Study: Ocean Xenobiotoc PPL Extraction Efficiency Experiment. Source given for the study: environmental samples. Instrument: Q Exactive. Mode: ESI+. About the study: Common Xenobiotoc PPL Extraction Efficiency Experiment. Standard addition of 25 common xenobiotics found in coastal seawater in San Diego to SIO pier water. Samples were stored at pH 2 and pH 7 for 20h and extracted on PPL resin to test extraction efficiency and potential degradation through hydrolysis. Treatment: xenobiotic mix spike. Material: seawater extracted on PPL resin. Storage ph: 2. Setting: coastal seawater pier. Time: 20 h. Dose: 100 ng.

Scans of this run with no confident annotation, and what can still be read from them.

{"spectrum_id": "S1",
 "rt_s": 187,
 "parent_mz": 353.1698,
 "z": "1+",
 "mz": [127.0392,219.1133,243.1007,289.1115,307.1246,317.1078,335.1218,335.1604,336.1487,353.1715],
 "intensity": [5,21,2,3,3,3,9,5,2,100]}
Tentative composition C17H25N2O6+. This scan alone may not settle the call. Confidence 0.72.
Peak assignments: 127.0392 C6H7O3+; 219.1133 C12H15N2O2+; 335.1604 C17H23N2O5+; 353.1715 precursor

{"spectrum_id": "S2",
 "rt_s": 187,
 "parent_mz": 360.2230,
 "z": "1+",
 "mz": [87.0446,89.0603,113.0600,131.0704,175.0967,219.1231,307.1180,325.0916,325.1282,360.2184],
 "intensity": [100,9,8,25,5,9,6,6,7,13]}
Tentative composition C14H34NO9+. This ion alone may not settle the call. Confidence 0.90.
Peak assignments: 87.0446 C4H7O2+; 89.0603 C4H9O2+; 113.0600 C6H9O2+; 131.0704 C6H11O3+; 175.0967 C8H15O4+

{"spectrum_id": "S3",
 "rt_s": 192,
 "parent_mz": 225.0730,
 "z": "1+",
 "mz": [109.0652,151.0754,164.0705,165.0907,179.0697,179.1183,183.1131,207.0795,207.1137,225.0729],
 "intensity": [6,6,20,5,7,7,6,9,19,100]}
Tentative composition C9H14NaO5+. This scan alone may not settle the call.

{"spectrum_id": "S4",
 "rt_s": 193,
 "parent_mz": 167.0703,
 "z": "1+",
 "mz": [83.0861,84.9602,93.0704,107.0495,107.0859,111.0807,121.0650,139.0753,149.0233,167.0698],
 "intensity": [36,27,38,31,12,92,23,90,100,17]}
Ion formula C9H11O3+; adduct and structure open. Confidence 1.00.
Peak assignments: 83.0861 C6H11+; 93.0704 C7H9+; 107.0495 C7H7O+; 111.0807 C7H11O+; 121.0650 C8H9O+; 139.0753 C8H11O2+

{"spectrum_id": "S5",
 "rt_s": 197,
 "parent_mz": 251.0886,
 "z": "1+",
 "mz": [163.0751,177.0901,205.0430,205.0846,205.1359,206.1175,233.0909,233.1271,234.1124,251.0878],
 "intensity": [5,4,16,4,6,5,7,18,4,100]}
Precursor loses CH2O2 to 205.0846. No confident formula. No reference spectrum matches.

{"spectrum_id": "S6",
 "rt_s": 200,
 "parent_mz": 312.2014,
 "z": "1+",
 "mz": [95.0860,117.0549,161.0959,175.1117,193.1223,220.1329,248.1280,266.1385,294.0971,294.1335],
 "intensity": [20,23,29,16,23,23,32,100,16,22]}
Tentative composition C13H30NO7+. This ion alone may not settle the call.

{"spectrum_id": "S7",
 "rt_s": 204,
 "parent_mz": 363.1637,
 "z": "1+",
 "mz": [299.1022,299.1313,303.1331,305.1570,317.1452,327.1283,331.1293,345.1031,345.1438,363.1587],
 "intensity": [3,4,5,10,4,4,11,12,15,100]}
Probably not a sample metabolite as such: calcium adduct ion, CaC14H31N2O4S+. Confidence 0.69.

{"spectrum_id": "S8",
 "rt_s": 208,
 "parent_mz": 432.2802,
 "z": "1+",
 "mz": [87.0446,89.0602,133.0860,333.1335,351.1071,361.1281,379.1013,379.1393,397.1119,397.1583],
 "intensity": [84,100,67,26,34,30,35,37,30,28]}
Likely Nonaethylene glycol, OCCOCCOCCOCCOCCOCCOCCOCCOCCO or a close isomer (C18H38O10, [M+NH4]+). Much of the strong signal is not assigned to this ion.

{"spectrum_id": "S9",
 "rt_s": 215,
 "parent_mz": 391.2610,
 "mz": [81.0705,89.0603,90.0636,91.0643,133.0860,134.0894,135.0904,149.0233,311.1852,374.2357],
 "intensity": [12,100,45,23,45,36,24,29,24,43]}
Precursor loses NH3 to 374.2357. Low-mass fragments fit 149.0233 C8H5O3+, 89.0603 C4H9O2+, 81.0705 C6H9+. No confident formula. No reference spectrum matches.

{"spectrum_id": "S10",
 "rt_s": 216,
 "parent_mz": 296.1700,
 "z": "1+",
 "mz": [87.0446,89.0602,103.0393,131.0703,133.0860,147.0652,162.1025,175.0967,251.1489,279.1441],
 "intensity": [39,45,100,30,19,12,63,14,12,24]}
Tentatively 1,4,7,10,13,16-hexaoxacyclooctadecan-2-one, O=C1COCCOCCOCCOCCOCCO1 (C12H22O7, [M+NH4]+). Confidence 0.65.
Peak assignments: 87.0446 C4H7O2+; 89.0602 C4H9O2+; 103.0393 C4H7O3+; 131.0703 C6H11O3+; 147.0652 C6H11O4+; 175.0967 C8H15O4+; 251.1489 C11H23O6+; 279.1441 C12H23O7+
Structure candidates for C12H22O7 [M+NH4]+, most likely first: 1,4,7,10,13,16-hexaoxacyclooctadecan-2-one, O=C1COCCOCCOCCOCCOCCO1: 0.65; other: 0.35

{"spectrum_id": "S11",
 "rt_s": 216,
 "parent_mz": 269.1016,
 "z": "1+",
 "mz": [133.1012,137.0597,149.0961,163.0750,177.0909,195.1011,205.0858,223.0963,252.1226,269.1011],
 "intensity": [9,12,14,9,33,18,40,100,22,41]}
C13H17O6+; most likely C13H16O6 as [M+H]+. No structure assigned. Confidence 0.88.
Peak assignments: 137.0597 C8H9O2+; 149.0961 C10H13O+; 163.0750 C10H11O2+; 177.0909 C11H13O2+; 195.1011 C11H15O3+; 205.0858 C12H13O3+; 223.0963 C12H15O4+; 269.1011 precursor

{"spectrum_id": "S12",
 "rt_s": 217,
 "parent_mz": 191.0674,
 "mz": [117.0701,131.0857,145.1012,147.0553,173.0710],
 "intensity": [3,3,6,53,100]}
Low-mass fragments fit 147.0553 C8H7N2O+. No confident formula. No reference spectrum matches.

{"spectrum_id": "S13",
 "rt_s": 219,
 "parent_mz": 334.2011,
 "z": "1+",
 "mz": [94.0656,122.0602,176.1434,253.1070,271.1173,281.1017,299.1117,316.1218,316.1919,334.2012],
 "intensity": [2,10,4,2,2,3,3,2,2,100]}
Tentative composition C19H28NO4+. Confidence 0.75.
Peak assignments: 94.0656 C6H8N+; 122.0602 C7H8NO+; 176.1434 C12H18N+; 316.1919 C19H26NO3+; 334.2012 precursor

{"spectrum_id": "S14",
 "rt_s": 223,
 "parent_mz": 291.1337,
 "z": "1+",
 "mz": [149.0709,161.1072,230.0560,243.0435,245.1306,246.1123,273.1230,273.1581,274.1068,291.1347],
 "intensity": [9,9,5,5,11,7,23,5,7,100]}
Ion formula C15H19N2O4+; adduct and structure open. Confidence 0.99.
Peak assignments: 149.0709 C8H9N2O+; 161.1072 C10H13N2+; 246.1123 C14H16NO3+; 291.1347 precursor

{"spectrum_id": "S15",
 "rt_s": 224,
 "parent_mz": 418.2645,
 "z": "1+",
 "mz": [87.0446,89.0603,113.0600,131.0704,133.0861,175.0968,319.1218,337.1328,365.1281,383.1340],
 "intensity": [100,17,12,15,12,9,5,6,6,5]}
C17H40NO10+; most likely C17H36O10 as [M+NH4]+. No structure assigned. Confidence 0.75.
Peak assignments: 87.0446 C4H7O2+; 89.0603 C4H9O2+; 113.0600 C6H9O2+; 131.0704 C6H11O3+; 175.0968 C8H15O4+
Structure candidates for C17H36O10 [M+NH4]+, most likely first: COC(O)COCCOCCOCCOCCOCCOCCOCCO: 0.17; other: 0.83

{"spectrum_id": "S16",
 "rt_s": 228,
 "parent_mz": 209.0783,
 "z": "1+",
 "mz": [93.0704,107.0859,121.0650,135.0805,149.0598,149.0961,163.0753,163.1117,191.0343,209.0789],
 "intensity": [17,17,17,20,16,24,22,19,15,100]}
Tentative composition C9H14NaO4+. Confidence 0.59.
Peak assignments: 93.0704 C7H9+; 107.0859 C8H11+; 121.0650 C8H9O+; 135.0805 C9H11O+; 149.0598 C9H9O2+; 209.0789 precursor

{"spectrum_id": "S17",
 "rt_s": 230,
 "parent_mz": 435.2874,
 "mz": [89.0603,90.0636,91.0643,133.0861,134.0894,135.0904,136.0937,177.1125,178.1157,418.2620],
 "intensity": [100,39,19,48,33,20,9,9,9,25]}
Precursor loses NH3 to 418.2620. Low-mass fragments fit 89.0603 C4H9O2+. No confident formula. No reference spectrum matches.

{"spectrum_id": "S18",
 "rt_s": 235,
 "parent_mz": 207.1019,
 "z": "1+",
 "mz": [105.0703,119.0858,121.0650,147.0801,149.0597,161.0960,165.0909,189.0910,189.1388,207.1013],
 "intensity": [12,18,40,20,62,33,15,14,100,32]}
Ion formula C12H15O3+; adduct and structure open. Confidence 0.99.
Peak assignments: 105.0703 C8H9+; 119.0858 C9H11+; 121.0650 C8H9O+; 147.0801 C10H11O+; 149.0597 C9H9O2+; 161.0960 C11H13O+; 165.0909 C10H13O2+; 189.0910 C12H13O2+; 207.1013 precursor

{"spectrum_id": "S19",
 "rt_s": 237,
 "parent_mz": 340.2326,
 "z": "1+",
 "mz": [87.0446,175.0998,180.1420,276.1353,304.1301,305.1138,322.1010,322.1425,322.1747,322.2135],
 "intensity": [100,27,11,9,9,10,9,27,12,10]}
Tentative composition C15H34NO7+. This ion alone may not settle the call. Confidence 0.64.
Peak assignments: 87.0446 C4H7O2+; 175.0998 C11H13NO+•

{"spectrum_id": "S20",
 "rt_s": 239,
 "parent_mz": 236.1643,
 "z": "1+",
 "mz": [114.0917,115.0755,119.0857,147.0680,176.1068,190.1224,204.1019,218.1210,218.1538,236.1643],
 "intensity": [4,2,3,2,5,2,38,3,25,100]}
Ion formula C14H22NO2+; adduct and structure open.

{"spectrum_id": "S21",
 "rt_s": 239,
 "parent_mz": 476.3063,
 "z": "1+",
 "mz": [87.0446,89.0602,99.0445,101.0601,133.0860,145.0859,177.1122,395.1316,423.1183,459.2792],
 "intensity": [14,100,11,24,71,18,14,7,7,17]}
[M+NH4]+ of C20H42O11, probably decaethylene glycol, OCCOCCOCCOCCOCCOCCOCCOCCOCCOCCO. Confidence 0.75.
Peak assignments: 87.0446 C4H7O2+; 89.0602 C4H9O2+ (*CCOCCO); 99.0445 C5H7O2+; 101.0601 C5H9O2+; 145.0859 C7H13O3+; 177.1122 C8H17O4+ (*CCOCCOCCOCCO)
Structure candidates for C20H42O11 [M+NH4]+, most likely first: decaethylene glycol, OCCOCCOCCOCCOCCOCCOCCOCCOCCOCCO: 0.75; other: 0.25

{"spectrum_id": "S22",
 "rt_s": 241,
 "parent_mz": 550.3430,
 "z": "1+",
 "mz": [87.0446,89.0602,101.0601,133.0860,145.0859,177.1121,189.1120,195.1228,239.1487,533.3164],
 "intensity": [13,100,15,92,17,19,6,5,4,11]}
[M+NH4]+ of C23H48O13; a weak lead is OCCOCCOCCOCC(COCCOCCO)(COCCOCCO)COCCOCCO or something close to it. Confidence 0.52.
Peak assignments: 87.0446 C4H7O2+; 89.0602 C4H9O2+; 101.0601 C5H9O2+; 145.0859 C7H13O3+; 177.1121 C8H17O4+; 189.1120 C9H17O4+; 195.1228 C8H19O5+; 239.1487 C10H23O6+

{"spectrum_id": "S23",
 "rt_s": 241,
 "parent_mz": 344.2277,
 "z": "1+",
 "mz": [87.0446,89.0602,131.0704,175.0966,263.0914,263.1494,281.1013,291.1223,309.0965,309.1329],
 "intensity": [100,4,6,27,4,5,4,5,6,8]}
[M+NH4]+ of C14H30O8; a weak lead is heptaethylene glycol, OCCOCCOCCOCCOCCOCCOCCO or something close to it. Confidence 0.69.
Peak assignments: 87.0446 C4H7O2+; 89.0602 C4H9O2+; 131.0704 C6H11O3+; 175.0966 C8H15O4+; 263.1494 C12H23O6+
Structure candidates for C14H30O8 [M+NH4]+, most likely first: heptaethylene glycol, OCCOCCOCCOCCOCCOCCOCCO: 0.34; other: 0.66

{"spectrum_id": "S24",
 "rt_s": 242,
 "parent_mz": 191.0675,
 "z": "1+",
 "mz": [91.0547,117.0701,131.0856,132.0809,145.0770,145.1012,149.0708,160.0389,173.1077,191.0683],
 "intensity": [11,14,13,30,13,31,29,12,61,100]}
Ion formula C9H12NaO3+; adduct and structure open. This ion alone may not settle the call.

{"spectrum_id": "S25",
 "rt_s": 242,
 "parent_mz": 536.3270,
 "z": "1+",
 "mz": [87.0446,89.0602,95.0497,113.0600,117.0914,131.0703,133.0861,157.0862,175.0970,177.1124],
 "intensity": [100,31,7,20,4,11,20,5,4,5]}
C22H50NO13+; most likely C22H46O13 as [M+NH4]+. No structure assigned. Confidence 0.84.
Peak assignments: 87.0446 C4H7O2+; 89.0602 C4H9O2+; 95.0497 C6H7O+; 113.0600 C6H9O2+; 117.0914 C6H13O2+; 131.0703 C6H11O3+; 157.0862 C8H13O3+; 175.0970 C8H15O4+; 177.1124 C8H17O4+

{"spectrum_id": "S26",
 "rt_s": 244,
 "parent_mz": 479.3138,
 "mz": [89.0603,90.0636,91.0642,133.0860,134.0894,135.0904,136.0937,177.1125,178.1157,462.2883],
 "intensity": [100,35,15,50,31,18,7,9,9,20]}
Precursor loses NH3 to 462.2883. Low-mass fragments fit 89.0603 C4H9O2+. No confident formula. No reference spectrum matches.

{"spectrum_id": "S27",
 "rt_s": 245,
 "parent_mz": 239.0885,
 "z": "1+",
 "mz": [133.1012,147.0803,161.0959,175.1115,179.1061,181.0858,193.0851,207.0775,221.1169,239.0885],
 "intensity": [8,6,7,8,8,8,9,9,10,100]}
Ion formula C10H16NaO5+; adduct and structure open. This ion alone may not settle the call. Confidence 0.92.
Peak assignments: 147.0803 C10H11O+; 181.0858 C10H13O3+; 239.0885 precursor

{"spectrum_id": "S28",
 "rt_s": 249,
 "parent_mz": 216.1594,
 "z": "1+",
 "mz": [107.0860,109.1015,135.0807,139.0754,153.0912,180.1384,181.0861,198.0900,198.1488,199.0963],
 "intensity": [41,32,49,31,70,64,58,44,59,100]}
Tentative composition C11H22NO3+. Confidence 0.89.
Peak assignments: 107.0860 C8H11+; 109.1015 C8H13+; 135.0807 C9H11O+; 139.0754 C8H11O2+; 153.0912 C9H13O2+; 180.1384 C11H18NO+; 198.1488 C11H20NO2+

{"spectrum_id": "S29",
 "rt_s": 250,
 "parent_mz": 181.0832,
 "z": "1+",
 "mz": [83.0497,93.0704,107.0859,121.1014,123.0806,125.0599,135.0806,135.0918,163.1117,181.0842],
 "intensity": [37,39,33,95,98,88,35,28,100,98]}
Tentative composition C8H14NaO3+. Confidence 0.87.
Peak assignments: 83.0497 C5H7O+; 93.0704 C7H9+; 107.0859 C8H11+; 125.0599 C7H9O2+; 181.0842 precursor

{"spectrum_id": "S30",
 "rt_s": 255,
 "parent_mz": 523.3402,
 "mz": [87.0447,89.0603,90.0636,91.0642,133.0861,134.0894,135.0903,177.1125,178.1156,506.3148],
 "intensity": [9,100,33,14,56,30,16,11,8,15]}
Precursor loses NH3 to 506.3148. Low-mass fragments fit 89.0603 C4H9O2+, 87.0447 C4H7O2+. No confident formula. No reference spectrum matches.
